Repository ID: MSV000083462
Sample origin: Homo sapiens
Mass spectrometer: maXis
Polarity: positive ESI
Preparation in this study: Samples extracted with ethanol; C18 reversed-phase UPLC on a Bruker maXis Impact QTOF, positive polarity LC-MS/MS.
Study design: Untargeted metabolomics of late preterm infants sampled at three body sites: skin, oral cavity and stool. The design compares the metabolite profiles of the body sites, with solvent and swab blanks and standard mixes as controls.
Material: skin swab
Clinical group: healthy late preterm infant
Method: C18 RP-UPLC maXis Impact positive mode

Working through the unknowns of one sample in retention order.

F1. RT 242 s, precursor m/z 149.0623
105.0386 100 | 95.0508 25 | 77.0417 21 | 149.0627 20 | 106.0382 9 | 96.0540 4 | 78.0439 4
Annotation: Candidate ion formulas, none certain: C6H13O2S+ (74% of fragment height). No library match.

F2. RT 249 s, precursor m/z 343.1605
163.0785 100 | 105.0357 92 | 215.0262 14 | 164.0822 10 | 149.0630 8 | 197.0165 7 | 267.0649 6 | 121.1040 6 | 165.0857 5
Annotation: Ion formula probably C18H20FN4O2+. This scan alone may not settle the call.
Annotated peaks: 105.0357 C4H6FO2+; 121.1040 C6H14FO+

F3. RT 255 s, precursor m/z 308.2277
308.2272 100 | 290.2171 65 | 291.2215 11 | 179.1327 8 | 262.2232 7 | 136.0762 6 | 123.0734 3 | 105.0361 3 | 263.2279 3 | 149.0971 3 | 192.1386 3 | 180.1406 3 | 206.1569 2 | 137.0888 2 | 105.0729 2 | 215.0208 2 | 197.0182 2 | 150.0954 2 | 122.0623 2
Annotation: Losses from the precursor: H2O to 290.2171, CH2O2 to 262.2232. No confident formula. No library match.

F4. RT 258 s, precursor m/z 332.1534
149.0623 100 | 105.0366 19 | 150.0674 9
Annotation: Ion formula C18H22NO5+; adduct and structure open. This scan alone may not settle the call. Much of the strong signal is not assigned to this ion.

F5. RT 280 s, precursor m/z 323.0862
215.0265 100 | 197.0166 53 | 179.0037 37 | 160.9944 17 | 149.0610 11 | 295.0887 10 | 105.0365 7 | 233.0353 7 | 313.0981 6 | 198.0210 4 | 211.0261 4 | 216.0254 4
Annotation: Candidate ion formulas, none certain: C12H16N2NaO7+ (89% of fragment height). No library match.

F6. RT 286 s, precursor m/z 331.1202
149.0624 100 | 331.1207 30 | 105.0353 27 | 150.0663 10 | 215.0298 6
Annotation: Ion formula probably C18H19O6+. This scan alone may not settle the call. Much of the strong signal is not assigned to this ion.

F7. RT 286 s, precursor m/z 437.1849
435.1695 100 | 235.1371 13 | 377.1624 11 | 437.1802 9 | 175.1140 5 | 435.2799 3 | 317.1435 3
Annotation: Losses from the precursor: C2H4O2 to 377.1624. Candidate ion formulas, none certain: C23H25N4O5+ (83% of fragment height). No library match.

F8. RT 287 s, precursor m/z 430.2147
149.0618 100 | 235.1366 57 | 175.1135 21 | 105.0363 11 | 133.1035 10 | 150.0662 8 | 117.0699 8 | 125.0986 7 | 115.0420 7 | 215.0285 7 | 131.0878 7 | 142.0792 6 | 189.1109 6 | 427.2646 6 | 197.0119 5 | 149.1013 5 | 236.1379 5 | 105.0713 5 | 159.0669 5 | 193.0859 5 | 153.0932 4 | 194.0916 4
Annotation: Candidate ion formulas, none certain: C23H32N3O3S+ (92% of fragment height). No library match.

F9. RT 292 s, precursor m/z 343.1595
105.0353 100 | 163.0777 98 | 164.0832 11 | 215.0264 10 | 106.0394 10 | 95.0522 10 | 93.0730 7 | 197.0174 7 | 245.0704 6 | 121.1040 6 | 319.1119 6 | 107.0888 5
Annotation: Ion formula probably C20H24ClN2O+. This scan alone may not settle the call.
Annotated peaks: 105.0353 C7H5O+; 197.0174 C13H6Cl+; 215.0264 C13H8ClO+; 245.0704 C15H14ClO+ loss of C5H10N2

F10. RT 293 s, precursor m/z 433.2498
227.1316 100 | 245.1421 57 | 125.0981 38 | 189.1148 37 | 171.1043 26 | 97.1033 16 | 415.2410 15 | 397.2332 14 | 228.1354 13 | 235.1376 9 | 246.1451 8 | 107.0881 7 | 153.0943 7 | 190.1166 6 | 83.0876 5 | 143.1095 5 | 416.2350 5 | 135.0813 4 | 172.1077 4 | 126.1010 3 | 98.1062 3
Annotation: Losses from the precursor: H2O to 415.2410. Low-mass fragments fit 125.0981 C8H13O+, 83.0876 C6H11+. No confident formula. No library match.

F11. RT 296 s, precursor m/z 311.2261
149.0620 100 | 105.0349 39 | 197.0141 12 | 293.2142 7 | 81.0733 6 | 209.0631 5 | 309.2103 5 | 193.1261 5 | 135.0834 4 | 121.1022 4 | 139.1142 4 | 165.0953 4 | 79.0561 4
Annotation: Ion formula C18H31O4+; adduct and structure open. This scan alone may not settle the call. Much of the strong signal is not assigned to this ion.

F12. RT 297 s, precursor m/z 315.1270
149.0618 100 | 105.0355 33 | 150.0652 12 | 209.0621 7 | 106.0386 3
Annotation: Ion C18H19O5+, likely [M+H]+ of C18H18O5; structure open. This scan alone may not settle the call.
Annotated peaks: 105.0355 C7H5O+; 149.0618 C9H9O2+; 209.0621 C14H9O2+

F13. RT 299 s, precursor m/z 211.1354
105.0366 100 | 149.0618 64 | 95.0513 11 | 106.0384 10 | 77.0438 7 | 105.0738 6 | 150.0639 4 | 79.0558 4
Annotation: Ion formula C12H19O3+; adduct and structure open. This scan alone may not settle the call. Much of the strong signal is not assigned to this ion.

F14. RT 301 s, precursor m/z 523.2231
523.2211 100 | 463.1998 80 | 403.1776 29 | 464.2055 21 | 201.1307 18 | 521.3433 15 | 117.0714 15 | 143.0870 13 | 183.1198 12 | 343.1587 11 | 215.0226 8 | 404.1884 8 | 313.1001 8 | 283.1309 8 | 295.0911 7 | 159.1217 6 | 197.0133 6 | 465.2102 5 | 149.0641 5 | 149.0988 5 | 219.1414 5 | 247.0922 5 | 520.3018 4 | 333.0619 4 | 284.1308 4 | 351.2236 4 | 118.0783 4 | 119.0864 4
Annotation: Losses from the precursor: C2H4O2 to 463.1998, C6H12O6 to 343.1587. No confident formula. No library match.

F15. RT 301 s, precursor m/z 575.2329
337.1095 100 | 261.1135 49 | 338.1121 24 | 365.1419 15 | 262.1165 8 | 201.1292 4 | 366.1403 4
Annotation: Ion formula probably C31H36NaO9+. This scan alone may not settle the call.
Annotated peaks: 201.1292 C14H17O+; 261.1135 C15H17O4+; 337.1095 C20H17O5+; 365.1419 C22H21O5+

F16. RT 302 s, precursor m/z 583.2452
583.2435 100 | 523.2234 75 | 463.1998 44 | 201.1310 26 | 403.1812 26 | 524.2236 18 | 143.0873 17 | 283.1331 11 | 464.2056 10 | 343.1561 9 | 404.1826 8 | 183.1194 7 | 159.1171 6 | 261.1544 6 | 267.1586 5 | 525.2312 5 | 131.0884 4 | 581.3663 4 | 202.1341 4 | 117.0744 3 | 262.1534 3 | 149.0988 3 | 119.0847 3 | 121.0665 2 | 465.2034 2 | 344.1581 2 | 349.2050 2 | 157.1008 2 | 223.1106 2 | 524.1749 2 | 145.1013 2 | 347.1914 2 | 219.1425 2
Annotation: Ion formula probably C28H39O13+. This scan alone may not settle the call.
Annotated peaks: 143.0873 C11H11+; 159.1171 C12H15+; 267.1586 C15H23O4+; 283.1331 C18H19O3+; 343.1561 C20H23O5+; 403.1812 C15H31O12+; 463.1998 C24H31O9+; 523.2234 C26H35O11+ loss of C2H4O2; 525.2312 C26H37O11+ loss of C2H2O2; 583.2435 C28H39O13+ (precursor)
